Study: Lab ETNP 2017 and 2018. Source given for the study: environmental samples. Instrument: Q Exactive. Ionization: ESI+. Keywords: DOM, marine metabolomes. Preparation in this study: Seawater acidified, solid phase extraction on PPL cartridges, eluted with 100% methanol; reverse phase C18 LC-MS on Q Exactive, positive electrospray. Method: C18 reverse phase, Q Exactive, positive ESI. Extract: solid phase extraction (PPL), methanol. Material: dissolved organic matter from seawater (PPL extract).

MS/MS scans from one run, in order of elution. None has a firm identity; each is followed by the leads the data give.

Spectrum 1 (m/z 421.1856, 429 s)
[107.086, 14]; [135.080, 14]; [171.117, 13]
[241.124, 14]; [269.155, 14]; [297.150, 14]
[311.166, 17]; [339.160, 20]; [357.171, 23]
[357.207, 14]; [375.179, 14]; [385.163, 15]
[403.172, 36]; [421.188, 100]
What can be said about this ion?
Ion C22H29O8+, likely [M+H]+ of C22H28O8; structure open.
Peak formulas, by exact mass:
  421.188 C22H29O8+ precursor
  339.160 C21H23O4+
  171.117 C13H15+
  135.080 C9H11O+
  107.086 C8H11+

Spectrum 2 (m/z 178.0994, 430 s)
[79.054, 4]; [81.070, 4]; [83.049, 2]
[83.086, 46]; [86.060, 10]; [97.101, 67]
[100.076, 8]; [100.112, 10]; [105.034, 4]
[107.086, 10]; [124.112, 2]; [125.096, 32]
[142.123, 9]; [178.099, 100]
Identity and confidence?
[M+H]+ of C8H16ClNO; best candidate, uncertain: 8-chlorooctanamide, NC(=O)CCCCCCCCl.
Ranked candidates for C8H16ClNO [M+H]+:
  8-chlorooctanamide, NC(=O)CCCCCCCCl, p=0.64
  not listed, p=0.36
Peak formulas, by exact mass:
  178.099 C8H17ClNO+ precursor
  142.123 C8H16NO+
  100.112 C6H14N+
  100.076 C5H10NO+
  97.101 C7H13+
  86.060 C4H8NO+
  83.086 C6H11+
  81.070 C6H9+
  79.054 C6H7+

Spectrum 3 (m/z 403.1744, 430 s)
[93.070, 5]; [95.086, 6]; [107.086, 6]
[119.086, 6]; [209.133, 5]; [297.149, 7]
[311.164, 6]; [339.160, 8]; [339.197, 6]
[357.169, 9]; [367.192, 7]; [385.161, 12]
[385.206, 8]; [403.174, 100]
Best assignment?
Ion formula probably C22H27O7+. A better scan would help confirm this.
Peak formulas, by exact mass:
  403.174 C22H27O7+ precursor
  339.160 C21H23O4+
  311.164 C20H23O3+
  297.149 C19H21O3+
  209.133 C16H17+
  119.086 C9H11+
  107.086 C8H11+
  95.086 C7H11+
  93.070 C7H9+

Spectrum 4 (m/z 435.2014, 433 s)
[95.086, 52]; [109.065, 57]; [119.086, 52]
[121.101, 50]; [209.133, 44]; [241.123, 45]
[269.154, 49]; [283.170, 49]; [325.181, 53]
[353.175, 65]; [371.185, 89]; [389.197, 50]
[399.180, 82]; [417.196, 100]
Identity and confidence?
Ion C23H31O8+, likely [M+H]+ of C23H30O8; structure open.
Peak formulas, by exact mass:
  399.180 C23H27O6+
  389.197 C22H29O6+
  371.185 C22H27O5+
  353.175 C22H25O4+
  325.181 C21H25O3+
  283.170 C19H23O2+
  269.154 C18H21O2+
  241.123 C16H17O2+
  209.133 C16H17+
  121.101 C9H13+
  119.086 C9H11+
  109.065 C7H9O+
  95.086 C7H11+

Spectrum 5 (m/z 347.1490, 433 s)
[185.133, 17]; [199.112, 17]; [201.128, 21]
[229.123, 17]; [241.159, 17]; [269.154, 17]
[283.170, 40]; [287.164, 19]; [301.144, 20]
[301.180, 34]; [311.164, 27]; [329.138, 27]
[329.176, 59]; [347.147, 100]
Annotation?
Ion C19H23O6+, likely [M+H]+ of C19H22O6; structure open.
Peak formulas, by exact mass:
  347.147 C19H23O6+ precursor
  329.138 C19H21O5+
  301.144 C18H21O4+
  269.154 C18H21O2+
  241.159 C17H21O+
  229.123 C15H17O2+
  201.128 C14H17O+
  199.112 C14H15O+
  185.133 C14H17+

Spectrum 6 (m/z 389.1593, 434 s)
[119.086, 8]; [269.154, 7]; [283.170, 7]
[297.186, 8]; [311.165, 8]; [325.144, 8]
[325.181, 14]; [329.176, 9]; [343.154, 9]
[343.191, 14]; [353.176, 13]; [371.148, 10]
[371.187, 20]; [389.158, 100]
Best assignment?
Ion formula probably C19H26NaO7+.
Peak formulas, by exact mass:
  389.158 C19H26NaO7+ precursor
  371.148 C19H24NaO6+
  269.154 C18H21O2+
  119.086 C9H11+

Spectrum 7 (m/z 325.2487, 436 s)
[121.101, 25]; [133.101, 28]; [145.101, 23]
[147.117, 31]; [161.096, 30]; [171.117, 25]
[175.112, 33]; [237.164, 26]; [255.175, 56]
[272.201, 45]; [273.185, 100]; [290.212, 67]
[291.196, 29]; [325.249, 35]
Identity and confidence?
Ion formula probably C18H33N2O3+. Another ion of the same compound would help confirm this.
Peak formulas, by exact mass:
  325.249 C18H33N2O3+ precursor
  290.212 C18H28NO2+
  272.201 C18H26NO+
  175.112 C12H15O+
  171.117 C13H15+
  161.096 C11H13O+
  147.117 C11H15+
  145.101 C11H13+
  133.101 C10H13+
  121.101 C9H13+

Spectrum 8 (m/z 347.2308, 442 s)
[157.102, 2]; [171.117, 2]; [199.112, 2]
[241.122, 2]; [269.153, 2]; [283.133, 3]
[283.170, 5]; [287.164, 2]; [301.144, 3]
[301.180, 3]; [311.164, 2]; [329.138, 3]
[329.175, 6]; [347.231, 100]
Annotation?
Small ions: 171.117 C13H15+.

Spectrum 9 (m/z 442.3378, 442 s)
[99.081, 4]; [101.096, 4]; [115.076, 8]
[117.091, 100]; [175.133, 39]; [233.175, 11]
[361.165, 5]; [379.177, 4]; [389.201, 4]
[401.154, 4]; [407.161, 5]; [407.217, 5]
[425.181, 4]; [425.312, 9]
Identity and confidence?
Likely PPG (7), CC(O)COC(C)COC(C)COC(C)COC(C)COC(C)COC(C)CO (C21H44O8, [M+NH4]+). Class: Organooxygen compounds.
Ranked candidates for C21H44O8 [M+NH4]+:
  PPG (7), CC(O)COC(C)COC(C)COC(C)COC(C)COC(C)COC(C)CO, p=0.73
  CC(O)COCC(C)OCC(C)OCC(C)OCC(C)OCC(C)OCC(C)O, p=0.04
  not listed, p=0.23
Peak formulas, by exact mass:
  425.312 C21H45O8+
  233.175 C12H25O4+
  175.133 C9H19O3+
  117.091 C6H13O2+
  115.076 C6H11O2+

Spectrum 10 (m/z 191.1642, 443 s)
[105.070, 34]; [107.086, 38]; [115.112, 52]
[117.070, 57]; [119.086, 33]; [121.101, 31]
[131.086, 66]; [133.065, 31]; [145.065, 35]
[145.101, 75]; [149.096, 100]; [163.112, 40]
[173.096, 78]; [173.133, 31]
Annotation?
Ion C10H23O3+, likely [M+H]+ of C10H22O3; structure open. Much of the strong signal is not assigned to this ion.

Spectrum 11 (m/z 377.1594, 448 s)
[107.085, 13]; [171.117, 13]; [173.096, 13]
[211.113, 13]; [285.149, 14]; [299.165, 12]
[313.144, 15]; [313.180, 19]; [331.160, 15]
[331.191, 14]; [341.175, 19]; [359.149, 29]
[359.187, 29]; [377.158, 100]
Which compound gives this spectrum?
Ion C20H25O7+, likely [M+H]+ of C20H24O7; structure open.
Peak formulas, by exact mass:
  377.158 C20H25O7+ precursor
  359.149 C20H23O6+
  313.144 C19H21O4+
  299.165 C19H23O3+
  285.149 C18H21O3+
  211.113 C15H15O+
  173.096 C12H13O+
  171.117 C13H15+
  107.085 C8H11+

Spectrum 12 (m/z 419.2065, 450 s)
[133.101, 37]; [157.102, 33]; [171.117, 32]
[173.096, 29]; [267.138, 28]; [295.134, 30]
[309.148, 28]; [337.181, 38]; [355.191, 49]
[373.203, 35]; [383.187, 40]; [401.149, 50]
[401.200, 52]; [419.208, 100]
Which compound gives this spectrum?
The ion is C23H31O7+.
Peak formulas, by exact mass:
  419.208 C23H31O7+ precursor
  383.187 C23H27O5+
  355.191 C22H27O4+
  337.181 C22H25O3+
  267.138 C18H19O2+
  173.096 C12H13O+
  171.117 C13H15+
  157.102 C12H13+
  133.101 C10H13+

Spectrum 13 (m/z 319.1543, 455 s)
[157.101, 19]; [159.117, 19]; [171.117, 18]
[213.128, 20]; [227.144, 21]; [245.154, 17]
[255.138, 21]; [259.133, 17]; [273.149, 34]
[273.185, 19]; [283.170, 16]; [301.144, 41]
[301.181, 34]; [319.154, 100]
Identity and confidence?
Ion C18H23O5+, likely [M+H]+ of C18H22O5; structure open.
Peak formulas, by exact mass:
  319.154 C18H23O5+ precursor
  301.144 C18H21O4+
  273.149 C17H21O3+
  259.133 C16H19O3+
  255.138 C17H19O2+
  245.154 C16H21O2+
  227.144 C16H19O+
  213.128 C15H17O+
  171.117 C13H15+
  159.117 C12H15+
  157.101 C12H13+

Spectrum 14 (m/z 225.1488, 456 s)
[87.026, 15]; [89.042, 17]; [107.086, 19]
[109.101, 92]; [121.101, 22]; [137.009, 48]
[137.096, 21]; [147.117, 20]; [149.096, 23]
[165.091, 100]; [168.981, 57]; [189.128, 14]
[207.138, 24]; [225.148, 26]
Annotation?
Ion C13H21O3+, likely [M+H]+ of C13H20O3; structure open.
Peak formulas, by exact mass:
  225.148 C13H21O3+ precursor
  207.138 C13H19O2+
  189.128 C13H17O+
  165.091 C10H13O2+
  149.096 C10H13O+
  147.117 C11H15+
  137.096 C9H13O+
  121.101 C9H13+
  109.101 C8H13+
  107.086 C8H11+

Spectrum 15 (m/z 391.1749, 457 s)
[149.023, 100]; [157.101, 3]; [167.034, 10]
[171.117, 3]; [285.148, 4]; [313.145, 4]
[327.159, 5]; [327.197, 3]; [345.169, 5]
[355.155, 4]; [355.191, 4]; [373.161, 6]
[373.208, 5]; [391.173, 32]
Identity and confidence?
Ion C21H27O7+, likely [M+H]+ of C21H26O7; structure open.
Peak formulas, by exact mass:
  391.173 C21H27O7+ precursor
  345.169 C20H25O5+
  327.159 C20H23O4+
  313.145 C19H21O4+
  167.034 C8H7O4+
  149.023 C8H5O3+

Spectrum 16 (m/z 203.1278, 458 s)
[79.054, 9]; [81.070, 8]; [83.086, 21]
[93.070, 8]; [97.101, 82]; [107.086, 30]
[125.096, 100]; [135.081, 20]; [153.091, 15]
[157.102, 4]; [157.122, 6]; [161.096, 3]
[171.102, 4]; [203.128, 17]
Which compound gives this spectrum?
[M+H]+ of C10H18O4; a weak lead is COC(=O)CCCCCCCC(=O)O or something close to it.
Ranked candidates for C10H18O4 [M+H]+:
  COC(=O)CCCCCCCC(=O)O, p=0.38
  Sebacic acid, O=C(O)CCCCCCCCC(=O)O, p=0.09
  not listed, p=0.53
Peak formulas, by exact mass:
  203.128 C10H19O4+ precursor
  171.102 C9H15O3+
  157.122 C9H17O2+
  153.091 C9H13O2+
  135.081 C9H11O+
  125.096 C8H13O+
  107.086 C8H11+
  97.101 C7H13+
  93.070 C7H9+
  83.086 C6H11+
  81.070 C6H9+
  79.054 C6H7+

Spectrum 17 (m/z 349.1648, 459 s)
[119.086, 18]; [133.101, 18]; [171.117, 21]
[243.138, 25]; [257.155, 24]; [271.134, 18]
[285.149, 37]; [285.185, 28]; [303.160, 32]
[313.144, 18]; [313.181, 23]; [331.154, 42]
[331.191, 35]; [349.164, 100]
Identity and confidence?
Ion C19H25O6+, likely [M+H]+ of C19H24O6; structure open.
Peak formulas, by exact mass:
  349.164 C19H25O6+ precursor
  331.154 C19H23O5+
  313.144 C19H21O4+
  303.160 C18H23O4+
  285.149 C18H21O3+
  271.134 C17H19O3+
  257.155 C17H21O2+
  243.138 C16H19O2+
  171.117 C13H15+
  133.101 C10H13+
  119.086 C9H11+

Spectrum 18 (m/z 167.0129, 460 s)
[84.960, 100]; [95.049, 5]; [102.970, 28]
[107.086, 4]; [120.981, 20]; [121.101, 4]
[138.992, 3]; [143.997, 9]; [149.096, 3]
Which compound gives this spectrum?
Reads as inorganic or metal-containing ion.

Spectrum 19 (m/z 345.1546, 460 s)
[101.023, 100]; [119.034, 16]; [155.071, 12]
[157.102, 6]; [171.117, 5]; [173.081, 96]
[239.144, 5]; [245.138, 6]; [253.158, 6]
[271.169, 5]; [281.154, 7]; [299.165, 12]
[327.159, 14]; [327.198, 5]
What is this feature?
Ion formula probably C16H25O8+.
Peak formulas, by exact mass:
  245.138 C12H21O5+
  173.081 C8H13O4+
  171.117 C13H15+
  157.102 C12H13+
  155.071 C8H11O3+
  119.034 C4H7O4+
  101.023 C4H5O3+

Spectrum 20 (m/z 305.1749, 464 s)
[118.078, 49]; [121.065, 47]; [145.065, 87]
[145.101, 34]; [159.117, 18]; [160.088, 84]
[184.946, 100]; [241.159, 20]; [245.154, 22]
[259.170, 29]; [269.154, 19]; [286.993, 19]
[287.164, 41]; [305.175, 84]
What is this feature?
The ion is C18H25O4+.
Peak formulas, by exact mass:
  305.175 C18H25O4+ precursor
  287.164 C18H23O3+
  269.154 C18H21O2+
  259.170 C17H23O2+
  245.154 C16H21O2+
  241.159 C17H21O+
  160.088 C11H12O+•
  159.117 C12H15+
  145.101 C11H13+
  145.065 C10H9O+
  121.065 C8H9O+
  118.078 C9H10+•

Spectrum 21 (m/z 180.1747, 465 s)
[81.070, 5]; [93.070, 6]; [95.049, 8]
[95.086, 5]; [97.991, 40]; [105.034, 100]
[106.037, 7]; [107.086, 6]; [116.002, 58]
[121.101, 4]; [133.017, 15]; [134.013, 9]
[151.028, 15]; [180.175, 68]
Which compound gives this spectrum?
Ion formula probably C12H22N+. A better scan would help confirm this. Much of the strong signal is not assigned to this ion.

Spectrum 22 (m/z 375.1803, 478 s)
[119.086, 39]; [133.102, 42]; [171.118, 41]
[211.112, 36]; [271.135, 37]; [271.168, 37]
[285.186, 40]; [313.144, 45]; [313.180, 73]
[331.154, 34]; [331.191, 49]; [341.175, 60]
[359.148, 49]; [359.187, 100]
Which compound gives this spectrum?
Ion formula probably C21H27O6+.
Peak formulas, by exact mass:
  359.148 C20H23O6+
  331.191 C20H27O4+
  331.154 C19H23O5+
  313.180 C20H25O3+
  313.144 C19H21O4+
  285.186 C19H25O2+
  211.112 C15H15O+
  171.118 C13H15+
  133.102 C10H13+
  119.086 C9H11+

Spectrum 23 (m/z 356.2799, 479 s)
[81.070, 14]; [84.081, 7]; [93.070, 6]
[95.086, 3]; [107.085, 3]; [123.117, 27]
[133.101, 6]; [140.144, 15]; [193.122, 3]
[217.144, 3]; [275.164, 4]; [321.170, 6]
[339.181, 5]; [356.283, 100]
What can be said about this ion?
Formula candidates: C20H38NO4+ (score 0.75, explains 75%). Under C20H38NO4+: fragment formulas: 217.144 C11H21O4+, 193.122 C12H17O2+, 133.101 C10H13+, 123.117 C9H15+, 107.085 C8H11+, 95.086 C7H11+, 93.070 C7H9+, 81.070 C6H9+.

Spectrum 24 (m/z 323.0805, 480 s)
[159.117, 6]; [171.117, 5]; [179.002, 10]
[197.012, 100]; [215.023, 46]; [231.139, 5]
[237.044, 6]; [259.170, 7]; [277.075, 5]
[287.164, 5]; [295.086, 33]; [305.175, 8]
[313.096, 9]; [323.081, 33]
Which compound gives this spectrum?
Mass differences fit CO to 295.086. Small ions: 159.117 C12H15+.

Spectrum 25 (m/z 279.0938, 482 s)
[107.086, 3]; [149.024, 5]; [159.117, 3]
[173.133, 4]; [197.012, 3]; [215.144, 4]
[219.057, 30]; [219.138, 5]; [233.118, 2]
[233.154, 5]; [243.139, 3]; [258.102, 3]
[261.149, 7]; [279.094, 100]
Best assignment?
The ion is C18H16OP+.

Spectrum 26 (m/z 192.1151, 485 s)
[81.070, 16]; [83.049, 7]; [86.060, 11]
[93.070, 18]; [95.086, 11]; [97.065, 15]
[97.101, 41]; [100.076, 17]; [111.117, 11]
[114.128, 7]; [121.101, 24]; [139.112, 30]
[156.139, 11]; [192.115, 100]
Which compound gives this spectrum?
Ion C9H19ClNO+, likely [M+H]+ of C9H18ClNO; structure open.
Ranked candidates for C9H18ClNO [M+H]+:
  9-chlorononanamide, NC(=O)CCCCCCCCCl, p=0.44
  not listed, p=0.56
Peak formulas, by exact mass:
  192.115 C9H19ClNO+ precursor
  156.139 C9H18NO+
  114.128 C7H16N+
  111.117 C8H15+
  100.076 C5H10NO+
  97.101 C7H13+
  97.065 C6H9O+
  95.086 C7H11+
  93.070 C7H9+
  86.060 C4H8NO+
  83.049 C5H7O+
  81.070 C6H9+

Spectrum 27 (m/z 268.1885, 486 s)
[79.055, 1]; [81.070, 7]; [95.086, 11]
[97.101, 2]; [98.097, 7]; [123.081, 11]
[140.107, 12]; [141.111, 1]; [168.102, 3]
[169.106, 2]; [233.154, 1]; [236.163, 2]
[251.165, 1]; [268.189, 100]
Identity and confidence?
Ion formula probably C13H27NNaO3+. A better scan would help confirm this.
Peak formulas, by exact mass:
  268.189 C13H27NNaO3+ precursor
  236.163 C12H23NNaO2+
  140.107 C8H14NO+
  123.081 C8H11O+
  98.097 C6H12N+
  97.101 C7H13+
  95.086 C7H11+
  81.070 C6H9+
  79.055 C6H7+

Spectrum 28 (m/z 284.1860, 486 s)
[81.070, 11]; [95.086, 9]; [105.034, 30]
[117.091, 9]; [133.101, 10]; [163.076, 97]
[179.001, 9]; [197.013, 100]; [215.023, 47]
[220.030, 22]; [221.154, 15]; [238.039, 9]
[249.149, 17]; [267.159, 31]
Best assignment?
Ion C15H26NO4+, likely [M+NH4]+ of C15H22O4; structure open. Much of the strong signal is not assigned to this ion.

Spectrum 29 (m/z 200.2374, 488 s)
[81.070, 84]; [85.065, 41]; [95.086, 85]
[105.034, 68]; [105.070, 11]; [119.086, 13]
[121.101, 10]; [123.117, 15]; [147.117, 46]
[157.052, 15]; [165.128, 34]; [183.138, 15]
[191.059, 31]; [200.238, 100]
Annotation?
Ion formula probably C13H30N+. Much of the strong signal is not assigned to this ion.
